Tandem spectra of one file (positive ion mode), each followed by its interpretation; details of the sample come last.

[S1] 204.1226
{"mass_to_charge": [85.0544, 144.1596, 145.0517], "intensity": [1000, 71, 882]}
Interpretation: The ion is C9H18NO4+. This scan alone may not settle the call. Much of the strong signal is not assigned to this ion. RT = 3.0 min

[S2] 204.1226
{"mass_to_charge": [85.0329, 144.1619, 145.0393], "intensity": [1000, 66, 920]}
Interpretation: The ion is C9H18NO4+. This scan alone may not settle the call. Much of the strong signal is not assigned to this ion. RT = 3.0 min

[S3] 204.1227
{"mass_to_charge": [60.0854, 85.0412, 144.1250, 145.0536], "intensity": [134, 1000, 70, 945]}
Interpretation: Tentative composition C9H18NO4+. This scan alone may not settle the call. Much of the strong signal is not assigned to this ion. RT = 3.0 min

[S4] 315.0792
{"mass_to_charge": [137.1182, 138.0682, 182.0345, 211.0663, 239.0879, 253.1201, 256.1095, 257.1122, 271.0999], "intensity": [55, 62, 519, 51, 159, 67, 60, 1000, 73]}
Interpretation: Tentative composition C10H16N2NaO8+. This scan alone may not settle the call. Much of the strong signal is not assigned to this ion. RT = 2.9 min

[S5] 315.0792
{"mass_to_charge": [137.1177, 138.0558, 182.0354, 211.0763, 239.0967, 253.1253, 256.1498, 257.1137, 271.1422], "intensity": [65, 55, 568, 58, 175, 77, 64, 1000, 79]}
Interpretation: Tentative composition C10H16N2NaO8+. This scan alone may not settle the call. Much of the strong signal is not assigned to this ion. RT = 3.0 min

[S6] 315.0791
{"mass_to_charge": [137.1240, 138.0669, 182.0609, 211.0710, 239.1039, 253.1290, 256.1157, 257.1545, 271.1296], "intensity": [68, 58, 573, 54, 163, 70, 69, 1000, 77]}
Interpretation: Tentative composition C10H16N2NaO8+. This scan alone may not settle the call. Much of the strong signal is not assigned to this ion. RT = 3.0 min

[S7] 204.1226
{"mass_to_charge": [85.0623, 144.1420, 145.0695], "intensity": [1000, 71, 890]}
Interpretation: Tentative composition C9H18NO4+. This scan alone may not settle the call. Much of the strong signal is not assigned to this ion. RT = 3.0 min

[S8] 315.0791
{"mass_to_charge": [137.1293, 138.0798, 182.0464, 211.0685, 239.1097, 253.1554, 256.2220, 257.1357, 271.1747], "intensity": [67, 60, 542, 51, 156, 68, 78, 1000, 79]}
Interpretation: Tentative composition C10H16N2NaO8+. This scan alone may not settle the call. Much of the strong signal is not assigned to this ion. RT = 3.1 min

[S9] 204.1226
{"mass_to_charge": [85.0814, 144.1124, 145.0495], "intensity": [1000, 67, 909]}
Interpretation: The ion is C9H18NO4+. This scan alone may not settle the call. Much of the strong signal is not assigned to this ion. RT = 3.1 min

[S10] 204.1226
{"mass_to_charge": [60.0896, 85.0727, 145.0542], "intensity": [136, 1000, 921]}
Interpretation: The ion is C9H18NO4+. This scan alone may not settle the call. Much of the strong signal is not assigned to this ion. RT = 3.0 min

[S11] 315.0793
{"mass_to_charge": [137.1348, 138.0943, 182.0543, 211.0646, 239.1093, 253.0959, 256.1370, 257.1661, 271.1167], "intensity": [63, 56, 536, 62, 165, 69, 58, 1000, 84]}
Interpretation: Tentative composition C10H16N2NaO8+. This scan alone may not settle the call. Much of the strong signal is not assigned to this ion. RT = 3.0 min

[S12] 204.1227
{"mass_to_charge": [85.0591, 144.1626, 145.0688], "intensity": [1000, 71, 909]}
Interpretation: Tentative composition C9H18NO4+. This scan alone may not settle the call. Much of the strong signal is not assigned to this ion. RT = 3.0 min

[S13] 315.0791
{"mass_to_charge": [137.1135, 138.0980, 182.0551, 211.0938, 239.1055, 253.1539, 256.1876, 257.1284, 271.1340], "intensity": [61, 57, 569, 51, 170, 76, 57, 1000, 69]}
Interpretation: Tentative composition C10H16N2NaO8+. This scan alone may not settle the call. Much of the strong signal is not assigned to this ion. RT = 3.1 min

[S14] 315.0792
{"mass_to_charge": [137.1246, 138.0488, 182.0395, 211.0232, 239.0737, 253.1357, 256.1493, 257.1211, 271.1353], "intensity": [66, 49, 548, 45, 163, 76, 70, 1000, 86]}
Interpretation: Tentative composition C10H16N2NaO8+. This scan alone may not settle the call. Much of the strong signal is not assigned to this ion. RT = 3.0 min

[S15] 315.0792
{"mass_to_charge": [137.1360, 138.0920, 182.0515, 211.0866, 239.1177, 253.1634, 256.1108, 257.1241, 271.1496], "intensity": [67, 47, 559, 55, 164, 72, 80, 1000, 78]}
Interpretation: Tentative composition C10H16N2NaO8+. This scan alone may not settle the call. Much of the strong signal is not assigned to this ion. RT = 3.0 min

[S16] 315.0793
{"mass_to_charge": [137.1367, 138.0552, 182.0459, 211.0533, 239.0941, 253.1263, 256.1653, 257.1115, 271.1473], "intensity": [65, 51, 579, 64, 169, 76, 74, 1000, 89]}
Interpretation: Tentative composition C10H16N2NaO8+. This scan alone may not settle the call. Much of the strong signal is not assigned to this ion. RT = 3.0 min

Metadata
Species: Homo sapiens
Acquired on: LTQ Orbitrap Velos (Thermo Scientific)
Preparation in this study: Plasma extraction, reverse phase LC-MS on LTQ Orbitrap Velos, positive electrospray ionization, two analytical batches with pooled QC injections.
Run details: material: maternal plasma
Dataset: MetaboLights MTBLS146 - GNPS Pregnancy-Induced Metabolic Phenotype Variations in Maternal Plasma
Keywords: Homo sapiens
